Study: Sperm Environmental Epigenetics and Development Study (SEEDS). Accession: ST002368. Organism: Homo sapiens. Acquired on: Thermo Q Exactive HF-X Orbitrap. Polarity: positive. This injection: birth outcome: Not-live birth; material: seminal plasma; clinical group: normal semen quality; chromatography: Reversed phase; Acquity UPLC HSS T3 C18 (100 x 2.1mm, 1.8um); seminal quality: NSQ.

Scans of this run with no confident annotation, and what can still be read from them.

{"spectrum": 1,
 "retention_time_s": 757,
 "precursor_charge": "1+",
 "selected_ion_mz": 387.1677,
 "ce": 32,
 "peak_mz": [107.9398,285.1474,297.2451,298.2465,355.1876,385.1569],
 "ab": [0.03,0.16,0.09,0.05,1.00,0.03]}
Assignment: Tentative formulas, best first: C17H28N2O6P+ (score 0.37, explains 61%). The spectrum may be mixed.

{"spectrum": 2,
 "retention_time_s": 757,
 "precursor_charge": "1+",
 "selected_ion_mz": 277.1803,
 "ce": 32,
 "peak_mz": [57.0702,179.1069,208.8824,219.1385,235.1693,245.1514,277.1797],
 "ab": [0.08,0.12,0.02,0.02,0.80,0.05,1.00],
 "annotation": ["C4H9+","C11H15O2+","","","C15H23O2+","","C17H25O3+ (precursor)"]}
Assignment: [M+H]+ of C17H24O3; a weak lead is (2,6-ditert-butyl-4-formylphenyl) acetate, CC(=O)Oc1c(C(C)(C)C)cc(C=O)cc1C(C)(C)C or something close to it.
Candidates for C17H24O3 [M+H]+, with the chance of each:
(2,6-ditert-butyl-4-formylphenyl) acetate, CC(=O)Oc1c(C(C)(C)C)cc(C=O)cc1C(C)(C)C: 21%
(2,4-ditert-butyl-6-formylphenyl) acetate, CC(=O)Oc1c(C=O)cc(C(C)(C)C)cc1C(C)(C)C: 5%
(3,6-ditert-butyl-2-formylphenyl) acetate, CC(=O)Oc1c(C(C)(C)C)ccc(C(C)(C)C)c1C=O: 3%
CC(=O)OC=C1C=C(C(C)(C)C)C(=O)C(C(C)(C)C)=C1: 3%
something else: 68%

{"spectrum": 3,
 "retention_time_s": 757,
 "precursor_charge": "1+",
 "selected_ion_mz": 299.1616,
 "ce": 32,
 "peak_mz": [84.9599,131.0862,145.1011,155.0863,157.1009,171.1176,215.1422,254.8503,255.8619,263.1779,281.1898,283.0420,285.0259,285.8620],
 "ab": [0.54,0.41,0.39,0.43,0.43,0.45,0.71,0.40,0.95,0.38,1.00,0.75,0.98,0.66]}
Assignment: Ion formula probably C17H24NaO3+. Another ion of the same compound would help confirm this. The spectrum may be mixed.

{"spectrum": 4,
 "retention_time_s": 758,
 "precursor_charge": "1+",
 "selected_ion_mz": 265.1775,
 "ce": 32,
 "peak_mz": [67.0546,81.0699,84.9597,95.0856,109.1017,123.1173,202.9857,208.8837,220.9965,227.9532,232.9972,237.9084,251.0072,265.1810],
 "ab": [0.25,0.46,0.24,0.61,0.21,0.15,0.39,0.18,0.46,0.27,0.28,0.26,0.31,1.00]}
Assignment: Fragments with one fitting formula: 123.1173 C9H15+, 109.1017 C8H13+, 95.0856 C7H11+, 81.0699 C6H9+, 67.0546 C5H7+. The spectrum may be mixed.

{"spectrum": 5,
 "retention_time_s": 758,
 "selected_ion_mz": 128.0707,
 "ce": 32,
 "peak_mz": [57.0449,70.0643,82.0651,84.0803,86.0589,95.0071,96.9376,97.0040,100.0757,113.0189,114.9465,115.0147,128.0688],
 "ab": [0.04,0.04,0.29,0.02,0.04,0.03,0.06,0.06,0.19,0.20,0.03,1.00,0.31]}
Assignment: Composition C6H10NO2+; not identified further. A better scan would help confirm this. Much of the strong signal is not assigned to this ion.

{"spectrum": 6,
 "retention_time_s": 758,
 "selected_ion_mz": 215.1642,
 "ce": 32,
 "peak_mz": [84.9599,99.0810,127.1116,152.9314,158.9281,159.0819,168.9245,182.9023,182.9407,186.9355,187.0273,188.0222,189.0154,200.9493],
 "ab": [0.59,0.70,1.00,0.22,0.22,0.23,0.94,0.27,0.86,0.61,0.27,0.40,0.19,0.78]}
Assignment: Ion formula probably C12H23O3+.

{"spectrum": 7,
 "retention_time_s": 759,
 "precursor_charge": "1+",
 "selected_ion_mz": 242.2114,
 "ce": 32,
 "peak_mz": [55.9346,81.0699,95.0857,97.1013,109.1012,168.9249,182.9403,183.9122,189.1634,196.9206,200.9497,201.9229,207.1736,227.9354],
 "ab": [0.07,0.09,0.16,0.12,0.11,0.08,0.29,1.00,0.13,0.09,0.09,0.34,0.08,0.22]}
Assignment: Ion formula probably C14H28NO2+. Another ion of the same compound would help confirm this. Much of the strong signal is not assigned to this ion. The spectrum may be mixed.

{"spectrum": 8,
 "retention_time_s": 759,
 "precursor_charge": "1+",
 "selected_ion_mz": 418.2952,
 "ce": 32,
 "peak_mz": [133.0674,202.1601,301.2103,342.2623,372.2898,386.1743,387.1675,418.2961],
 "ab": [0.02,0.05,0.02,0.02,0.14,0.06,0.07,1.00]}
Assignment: Composition C25H40NO4+; not identified further. A better scan would help confirm this.

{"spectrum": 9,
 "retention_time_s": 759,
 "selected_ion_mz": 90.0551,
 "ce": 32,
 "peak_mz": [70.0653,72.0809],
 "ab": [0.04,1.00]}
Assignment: Ion formula probably C3H8NO2+. Much of the strong signal is not assigned to this ion. The spectrum may be mixed.

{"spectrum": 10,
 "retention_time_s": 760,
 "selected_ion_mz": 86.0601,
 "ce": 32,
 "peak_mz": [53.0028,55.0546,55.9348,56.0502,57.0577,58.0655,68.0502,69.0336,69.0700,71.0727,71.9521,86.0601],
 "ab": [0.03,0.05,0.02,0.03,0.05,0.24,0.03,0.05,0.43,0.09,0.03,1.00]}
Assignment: Composition C4H8NO+; not identified further. Possibly formed in the source. The spectrum may be mixed.

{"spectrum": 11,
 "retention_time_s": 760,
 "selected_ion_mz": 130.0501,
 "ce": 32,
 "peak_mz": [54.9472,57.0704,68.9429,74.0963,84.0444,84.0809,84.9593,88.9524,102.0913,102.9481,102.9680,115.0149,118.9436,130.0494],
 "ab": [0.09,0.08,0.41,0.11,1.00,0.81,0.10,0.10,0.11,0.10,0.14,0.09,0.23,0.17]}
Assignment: Composition C5H8NO3+; not identified further. The spectrum may be mixed.

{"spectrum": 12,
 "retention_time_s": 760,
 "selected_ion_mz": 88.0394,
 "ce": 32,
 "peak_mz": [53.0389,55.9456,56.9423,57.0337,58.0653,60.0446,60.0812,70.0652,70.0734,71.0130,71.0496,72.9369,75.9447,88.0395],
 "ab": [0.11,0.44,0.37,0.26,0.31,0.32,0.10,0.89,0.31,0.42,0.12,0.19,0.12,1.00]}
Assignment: Ion C3H6NO2+, likely [M+H]+ of C3H5NO2; structure open. The spectrum may be mixed.

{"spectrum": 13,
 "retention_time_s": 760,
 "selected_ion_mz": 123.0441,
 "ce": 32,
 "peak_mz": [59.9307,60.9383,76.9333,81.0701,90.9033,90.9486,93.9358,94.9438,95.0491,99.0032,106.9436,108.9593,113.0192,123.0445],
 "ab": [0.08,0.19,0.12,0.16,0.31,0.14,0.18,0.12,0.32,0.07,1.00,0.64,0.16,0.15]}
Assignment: Ion formula probably C7H7O2+. This spectrum alone may not be enough to confirm it. Much of the strong signal is not assigned to this ion. The spectrum may be mixed.

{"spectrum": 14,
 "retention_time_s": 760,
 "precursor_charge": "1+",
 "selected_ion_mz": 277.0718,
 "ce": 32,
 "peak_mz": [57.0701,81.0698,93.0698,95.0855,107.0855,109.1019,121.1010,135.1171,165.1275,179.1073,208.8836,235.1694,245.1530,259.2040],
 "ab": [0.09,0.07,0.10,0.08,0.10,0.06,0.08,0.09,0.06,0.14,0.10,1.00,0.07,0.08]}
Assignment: Reads as inorganic or metal-containing ion. A better scan would help confirm this. The spectrum may be mixed.

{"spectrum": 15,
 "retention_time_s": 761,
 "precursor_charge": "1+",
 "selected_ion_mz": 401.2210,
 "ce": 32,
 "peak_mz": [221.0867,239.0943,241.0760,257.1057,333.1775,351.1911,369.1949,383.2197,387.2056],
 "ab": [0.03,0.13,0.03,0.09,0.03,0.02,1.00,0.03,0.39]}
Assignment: Ion formula probably C22H32NaO5+. What was isolated is the M+2 isotope of that ion.

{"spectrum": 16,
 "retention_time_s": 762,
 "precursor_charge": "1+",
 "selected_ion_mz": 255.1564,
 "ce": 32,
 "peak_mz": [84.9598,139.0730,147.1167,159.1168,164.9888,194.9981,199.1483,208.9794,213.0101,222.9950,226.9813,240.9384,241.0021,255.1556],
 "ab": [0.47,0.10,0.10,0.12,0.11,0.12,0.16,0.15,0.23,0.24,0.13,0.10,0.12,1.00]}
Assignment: Unknown.

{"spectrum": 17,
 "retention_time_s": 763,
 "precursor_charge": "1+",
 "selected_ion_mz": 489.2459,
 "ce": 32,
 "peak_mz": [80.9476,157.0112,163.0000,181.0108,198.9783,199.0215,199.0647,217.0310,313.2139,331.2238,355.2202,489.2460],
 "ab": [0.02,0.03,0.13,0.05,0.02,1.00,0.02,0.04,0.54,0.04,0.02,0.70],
 "annotation": ["","","C6H4NaO4+","C6H6NaO5+","","C6H8NaO6+","","C6H10NaO7+","C19H30NaO2+","C19H32NaO3+","","C25H38NaO8+ (precursor)"]}
Assignment: [M+Na]+ of C25H38O8; probably Androsterone glucuronide, CC12CCC3C(CCC4CC(OC5OC(C(=O)O)C(O)C(O)C5O)CCC43C)C1CCC2=O or a near isomer. Class: Steroids and steroid derivatives.
Candidates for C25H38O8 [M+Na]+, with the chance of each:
Androsterone glucuronide, CC12CCC3C(CCC4CC(OC5OC(C(=O)O)C(O)C(O)C5O)CCC43C)C1CCC2=O: 90%
5alpha-dihydrotestosterone 17-O-(beta-glucuronate), CC12CCC(=O)CC1CCC1C2CCC2(C)C(OC3OC(C(=O)O)C(O)C(O)C3O)CCC12: 5%
something else: 5%

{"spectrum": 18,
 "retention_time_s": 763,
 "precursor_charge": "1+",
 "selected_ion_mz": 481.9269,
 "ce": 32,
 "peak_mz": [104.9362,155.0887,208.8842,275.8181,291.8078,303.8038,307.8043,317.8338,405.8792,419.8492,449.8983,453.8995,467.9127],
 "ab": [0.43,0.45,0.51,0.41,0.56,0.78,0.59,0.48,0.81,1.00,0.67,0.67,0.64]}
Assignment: Reads as inorganic or metal-containing ion.

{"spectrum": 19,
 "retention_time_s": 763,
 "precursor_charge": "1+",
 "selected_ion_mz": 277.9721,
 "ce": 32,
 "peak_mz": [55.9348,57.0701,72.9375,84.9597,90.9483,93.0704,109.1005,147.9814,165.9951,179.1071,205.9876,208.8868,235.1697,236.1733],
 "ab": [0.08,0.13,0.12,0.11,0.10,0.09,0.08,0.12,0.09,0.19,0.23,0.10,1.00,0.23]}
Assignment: Reads as inorganic or metal-containing ion. A better scan would help confirm this.

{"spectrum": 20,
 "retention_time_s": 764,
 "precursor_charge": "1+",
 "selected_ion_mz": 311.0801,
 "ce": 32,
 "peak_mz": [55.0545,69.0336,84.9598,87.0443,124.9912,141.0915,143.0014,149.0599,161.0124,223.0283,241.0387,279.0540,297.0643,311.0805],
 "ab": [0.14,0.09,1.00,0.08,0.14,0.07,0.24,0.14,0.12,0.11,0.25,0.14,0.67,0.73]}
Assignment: Precursor loses CH4O to 279.0540. Fragments with one fitting formula: 141.0915 C8H13O2+, 87.0443 C4H7O2+, 69.0336 C4H5O+, 55.0545 C4H7+.

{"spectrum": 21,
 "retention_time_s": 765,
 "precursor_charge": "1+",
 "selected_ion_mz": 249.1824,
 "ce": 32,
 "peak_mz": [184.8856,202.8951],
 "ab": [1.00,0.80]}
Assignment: Reads as inorganic or metal-containing ion. A better scan would help confirm this. The spectrum may be mixed.

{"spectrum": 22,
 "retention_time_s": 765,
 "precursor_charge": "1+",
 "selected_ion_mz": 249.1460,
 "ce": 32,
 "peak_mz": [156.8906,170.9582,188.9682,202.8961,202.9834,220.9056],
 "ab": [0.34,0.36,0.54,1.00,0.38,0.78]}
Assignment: Composition C13H22NaO3+; not identified further. Another ion of the same compound would help confirm this. The spectrum may be mixed.

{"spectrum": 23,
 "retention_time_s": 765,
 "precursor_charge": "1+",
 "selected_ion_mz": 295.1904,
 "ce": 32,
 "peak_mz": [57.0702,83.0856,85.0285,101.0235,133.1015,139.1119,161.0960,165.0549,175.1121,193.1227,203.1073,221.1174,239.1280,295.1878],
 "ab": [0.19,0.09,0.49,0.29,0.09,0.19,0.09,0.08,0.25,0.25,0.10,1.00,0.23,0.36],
 "annotation": ["C4H9+","C6H11+","C4H5O2+","C4H5O3+","C10H13+","C9H15O+","C11H13O+","C9H9O3+","C12H15O+","C12H17O2+","","C13H17O3+","C13H19O4+","C17H27O4+ (precursor)"]}
Assignment: Ion C17H27O4+, likely [M+H]+ of C17H26O4; structure open.

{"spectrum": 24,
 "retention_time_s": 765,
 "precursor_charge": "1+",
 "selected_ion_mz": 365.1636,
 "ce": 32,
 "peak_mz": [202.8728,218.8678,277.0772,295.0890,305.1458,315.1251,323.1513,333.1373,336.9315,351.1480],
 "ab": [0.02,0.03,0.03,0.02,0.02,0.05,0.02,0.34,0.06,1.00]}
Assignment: Precursor loses CH4O to 333.1373. Tentative formulas, best first: C16H29O7S+ (score 0.21, explains 56%).

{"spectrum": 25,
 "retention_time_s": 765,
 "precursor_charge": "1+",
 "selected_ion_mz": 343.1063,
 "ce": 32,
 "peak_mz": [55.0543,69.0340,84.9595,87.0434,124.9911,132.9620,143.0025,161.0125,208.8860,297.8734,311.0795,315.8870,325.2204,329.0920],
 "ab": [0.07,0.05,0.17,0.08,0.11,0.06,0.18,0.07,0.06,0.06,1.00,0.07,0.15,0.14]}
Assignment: Precursor loses CH4O to 311.0795. Fragments with one fitting formula: 69.0340 C4H5O+, 55.0543 C4H7+.

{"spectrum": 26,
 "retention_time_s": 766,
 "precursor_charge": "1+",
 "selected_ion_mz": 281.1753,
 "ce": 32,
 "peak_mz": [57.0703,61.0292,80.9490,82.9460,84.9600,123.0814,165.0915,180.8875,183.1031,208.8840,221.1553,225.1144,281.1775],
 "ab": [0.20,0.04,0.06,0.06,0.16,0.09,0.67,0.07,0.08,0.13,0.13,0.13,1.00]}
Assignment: Precursor loses C2H4O2 to 221.1553. Fragments with one fitting formula: 165.0915 C10H13O2+, 57.0703 C4H9+. Tentative formulas, best first: C16H25O4+ (score 0.20, explains 29%).

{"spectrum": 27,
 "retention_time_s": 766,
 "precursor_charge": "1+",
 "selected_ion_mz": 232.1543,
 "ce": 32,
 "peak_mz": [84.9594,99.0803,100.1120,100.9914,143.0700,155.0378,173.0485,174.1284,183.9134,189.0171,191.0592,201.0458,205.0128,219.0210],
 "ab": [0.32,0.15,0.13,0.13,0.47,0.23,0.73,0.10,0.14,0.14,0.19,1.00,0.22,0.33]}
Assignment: Fragments with one fitting formula: 143.0700 C7H11O3+, 100.1120 C6H14N+, 99.0803 C6H11O+. The spectrum may be mixed.

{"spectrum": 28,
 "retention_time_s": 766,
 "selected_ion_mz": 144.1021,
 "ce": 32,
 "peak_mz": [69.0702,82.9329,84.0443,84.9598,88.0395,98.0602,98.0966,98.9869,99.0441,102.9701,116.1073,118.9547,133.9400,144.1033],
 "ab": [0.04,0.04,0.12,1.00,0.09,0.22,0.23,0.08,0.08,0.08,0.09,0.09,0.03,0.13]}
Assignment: Composition C7H14NO2+; not identified further. Much of the strong signal is not assigned to this ion.

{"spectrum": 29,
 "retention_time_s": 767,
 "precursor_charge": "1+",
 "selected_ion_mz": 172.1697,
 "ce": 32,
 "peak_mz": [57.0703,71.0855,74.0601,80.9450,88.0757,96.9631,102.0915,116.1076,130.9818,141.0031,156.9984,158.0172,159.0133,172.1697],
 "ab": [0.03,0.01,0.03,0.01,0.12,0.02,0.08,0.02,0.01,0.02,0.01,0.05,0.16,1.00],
 "annotation": ["C4H9+","C5H11+","C3H8NO+","","C4H10NO+","","C5H12NO+","C6H14NO+","","","","","","C10H22NO+ (precursor)"]}
Assignment: Composition C10H22NO+; not identified further.
